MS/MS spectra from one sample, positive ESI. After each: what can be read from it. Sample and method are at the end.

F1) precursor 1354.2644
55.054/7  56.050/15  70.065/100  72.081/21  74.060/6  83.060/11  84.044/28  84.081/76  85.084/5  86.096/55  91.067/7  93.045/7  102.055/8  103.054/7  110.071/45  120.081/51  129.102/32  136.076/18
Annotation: Fragments with one fitting formula: 136.076 C8H10NO+, 129.102 C6H13N2O+, 120.081 C8H10N+, 110.071 C5H8N3+, 103.054 C8H7+, 102.055 C4H8NO2+, 93.045 C5H5N2+, 86.096 C5H12N+, 84.081 C5H10N+, 84.044 C4H6NO+, 83.060 C4H7N2+, 74.060 C3H8NO+, 72.081 C4H10N+, 70.065 C4H8N+, 56.050 C3H6N+, 55.054 C4H7+. Commonly read as 136.076 (tyrosine immonium), 120.081 (phenylalanine immonium), 110.071 (histidine immonium), though other structures fit. Retention time: 4.9 min.

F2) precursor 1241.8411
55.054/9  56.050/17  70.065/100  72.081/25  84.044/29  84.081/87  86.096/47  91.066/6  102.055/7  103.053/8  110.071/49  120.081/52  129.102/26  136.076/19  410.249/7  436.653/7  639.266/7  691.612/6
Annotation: Fragments with one fitting formula: 136.076 C8H10NO+, 129.102 C6H13N2O+, 120.081 C8H10N+, 110.071 C5H8N3+, 103.053 C8H7+, 102.055 C4H8NO2+, 86.096 C5H12N+, 84.081 C5H10N+, 84.044 C4H6NO+, 72.081 C4H10N+, 70.065 C4H8N+, 56.050 C3H6N+, 55.054 C4H7+. Commonly read as 136.076 (tyrosine immonium), 120.081 (phenylalanine immonium), 110.071 (histidine immonium), though other structures fit. Retention time: 4.9 min.

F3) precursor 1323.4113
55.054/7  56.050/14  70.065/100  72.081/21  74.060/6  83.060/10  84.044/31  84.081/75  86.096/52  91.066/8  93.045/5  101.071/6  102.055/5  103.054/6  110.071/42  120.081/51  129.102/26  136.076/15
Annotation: Fragments with one fitting formula: 136.076 C8H10NO+, 129.102 C6H13N2O+, 120.081 C8H10N+, 110.071 C5H8N3+, 103.054 C8H7+, 102.055 C4H8NO2+, 101.071 C4H9N2O+, 93.045 C5H5N2+, 86.096 C5H12N+, 84.081 C5H10N+, 84.044 C4H6NO+, 83.060 C4H7N2+, 74.060 C3H8NO+, 72.081 C4H10N+, 70.065 C4H8N+, 56.050 C3H6N+, 55.054 C4H7+. Commonly read as 136.076 (tyrosine immonium), 120.081 (phenylalanine immonium), 110.071 (histidine immonium), though other structures fit. Retention time: 4.9 min.

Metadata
Sample origin: Mus musculus
MS platform: Q Exactive
Preparation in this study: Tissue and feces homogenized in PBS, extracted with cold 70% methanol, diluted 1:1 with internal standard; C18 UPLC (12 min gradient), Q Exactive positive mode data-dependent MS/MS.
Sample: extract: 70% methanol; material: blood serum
Title: BAAT knockout mouse metabolome
Tags: Mouse, bile acid, BAAT
